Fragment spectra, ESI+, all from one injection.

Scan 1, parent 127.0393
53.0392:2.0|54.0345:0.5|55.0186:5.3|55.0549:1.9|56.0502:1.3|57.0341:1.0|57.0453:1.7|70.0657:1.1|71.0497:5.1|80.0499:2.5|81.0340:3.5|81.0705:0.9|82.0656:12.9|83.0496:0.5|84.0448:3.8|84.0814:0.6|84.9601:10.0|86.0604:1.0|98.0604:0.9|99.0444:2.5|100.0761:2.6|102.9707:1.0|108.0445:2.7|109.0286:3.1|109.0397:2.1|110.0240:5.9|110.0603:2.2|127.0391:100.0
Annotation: Precursor loses H2O to 109.0286, CO to 99.0444, CH2O2 to 81.0340, C2H2O3 to 53.0392. Tentative composition C6H7O3+. Observed at 2.4 min.

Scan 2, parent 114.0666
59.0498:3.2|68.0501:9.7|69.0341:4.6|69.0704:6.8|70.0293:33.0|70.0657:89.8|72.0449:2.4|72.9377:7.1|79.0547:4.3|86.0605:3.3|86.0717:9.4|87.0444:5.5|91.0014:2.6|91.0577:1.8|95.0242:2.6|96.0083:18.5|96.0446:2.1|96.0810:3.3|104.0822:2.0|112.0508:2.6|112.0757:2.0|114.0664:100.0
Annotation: Precursor loses CO to 86.0717. Ion C4H8N3O+, likely [M+H]+ of C4H7N3O; structure open. Observed at 2.4 min.

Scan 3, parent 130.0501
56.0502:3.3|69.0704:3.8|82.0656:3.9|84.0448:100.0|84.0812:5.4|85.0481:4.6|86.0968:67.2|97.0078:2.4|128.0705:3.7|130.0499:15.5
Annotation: Precursor loses CH2O2 to 84.0448. [M+H]+ of C5H7NO3; probably Pyroglutamic acid, O=C1CCC(C(=O)O)N1 or a near isomer. Class: Carboxylic acids and derivatives. Confidence 0.77. Observed at 2.4 min.
Possible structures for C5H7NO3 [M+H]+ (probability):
Pyroglutamic acid, O=C1CCC(C(=O)O)N1 (39%)
4-hydroxy-2,3-dihydro-1H-pyrrole-2-carboxylic acid, O=C(O)C1CC(O)=CN1 (3%)
none of these (58%)

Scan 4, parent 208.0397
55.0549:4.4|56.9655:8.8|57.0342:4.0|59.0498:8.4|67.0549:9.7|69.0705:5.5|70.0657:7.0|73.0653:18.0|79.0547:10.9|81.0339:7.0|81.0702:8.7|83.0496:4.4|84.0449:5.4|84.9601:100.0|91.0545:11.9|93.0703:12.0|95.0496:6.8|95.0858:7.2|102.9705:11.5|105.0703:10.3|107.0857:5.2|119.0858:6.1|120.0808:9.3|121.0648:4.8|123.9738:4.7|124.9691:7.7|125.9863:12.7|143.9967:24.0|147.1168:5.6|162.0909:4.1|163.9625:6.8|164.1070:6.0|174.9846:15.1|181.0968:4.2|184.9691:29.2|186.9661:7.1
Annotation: Likely inorganic or metal-containing ion. A better scan would help confirm this. Confidence 0.78. Observed at 2.4 min.

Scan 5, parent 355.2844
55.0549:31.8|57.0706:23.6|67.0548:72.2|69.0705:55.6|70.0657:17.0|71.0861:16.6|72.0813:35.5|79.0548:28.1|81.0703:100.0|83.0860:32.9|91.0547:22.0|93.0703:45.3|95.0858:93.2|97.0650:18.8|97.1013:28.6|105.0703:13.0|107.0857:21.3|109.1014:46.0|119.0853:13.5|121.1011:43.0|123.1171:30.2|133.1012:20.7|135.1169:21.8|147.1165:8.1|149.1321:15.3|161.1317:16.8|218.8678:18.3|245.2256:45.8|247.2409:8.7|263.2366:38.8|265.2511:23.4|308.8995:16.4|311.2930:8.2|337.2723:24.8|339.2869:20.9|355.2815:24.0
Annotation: Low-mass fragments fit 109.1014 C8H13+, 95.0858 C7H11+, 81.0703 C6H9+, 69.0705 C5H9+, 67.0548 C5H7+. No formula scored well. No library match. Observed at 2.4 min.

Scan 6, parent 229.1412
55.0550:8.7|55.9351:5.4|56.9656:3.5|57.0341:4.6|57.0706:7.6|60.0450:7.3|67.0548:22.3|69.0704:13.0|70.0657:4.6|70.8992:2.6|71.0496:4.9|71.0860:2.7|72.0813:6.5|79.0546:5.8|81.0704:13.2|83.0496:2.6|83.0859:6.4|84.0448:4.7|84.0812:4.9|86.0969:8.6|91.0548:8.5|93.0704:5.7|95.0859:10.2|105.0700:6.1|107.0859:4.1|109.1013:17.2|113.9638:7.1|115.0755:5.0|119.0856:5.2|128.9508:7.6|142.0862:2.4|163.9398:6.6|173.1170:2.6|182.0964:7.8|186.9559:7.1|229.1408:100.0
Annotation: Low-mass fragments fit 86.0969 C5H12N+, 84.0812 C5H10N+, 72.0813 C4H10N+, 71.0860 C5H11+, 70.0657 C4H8N+. Commonly read as 86.0969 (leucine or isoleucine immonium), 84.0812 (lysine or pipecolate immonium), 70.0657 (proline immonium), though other structures fit. No formula scored well. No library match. Observed at 2.4 min.

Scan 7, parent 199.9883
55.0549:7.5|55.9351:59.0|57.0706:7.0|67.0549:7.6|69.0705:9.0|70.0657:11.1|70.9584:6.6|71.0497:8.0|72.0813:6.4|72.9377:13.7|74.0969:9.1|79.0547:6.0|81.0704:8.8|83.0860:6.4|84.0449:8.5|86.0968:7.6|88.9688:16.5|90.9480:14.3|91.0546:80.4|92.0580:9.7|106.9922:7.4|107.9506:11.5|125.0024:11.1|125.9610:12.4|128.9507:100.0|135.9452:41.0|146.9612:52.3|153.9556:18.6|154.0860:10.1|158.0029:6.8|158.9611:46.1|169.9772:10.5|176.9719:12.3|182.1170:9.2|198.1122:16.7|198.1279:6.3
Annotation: Likely iron adduct ion: FeC5H8N2O3+. Confidence 0.96. Observed at 2.4 min.

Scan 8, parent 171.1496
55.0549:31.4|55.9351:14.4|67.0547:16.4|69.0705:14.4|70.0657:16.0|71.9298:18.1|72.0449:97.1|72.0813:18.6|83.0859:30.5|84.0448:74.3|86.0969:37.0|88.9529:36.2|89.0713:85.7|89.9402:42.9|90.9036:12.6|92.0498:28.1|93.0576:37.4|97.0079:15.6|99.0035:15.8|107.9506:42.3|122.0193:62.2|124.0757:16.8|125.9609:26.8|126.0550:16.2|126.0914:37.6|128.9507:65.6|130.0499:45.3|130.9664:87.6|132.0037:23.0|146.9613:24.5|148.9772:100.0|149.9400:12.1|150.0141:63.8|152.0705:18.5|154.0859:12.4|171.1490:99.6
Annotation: Precursor loses C2H7N to 126.0914. Ion formula C9H19N2O+; adduct and structure open. Observed at 2.4 min.

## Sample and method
MS platform: Q Exactive Plus
This injection: method: C8 column, positive mode, Q Exactive Plus; run type: blank
Study: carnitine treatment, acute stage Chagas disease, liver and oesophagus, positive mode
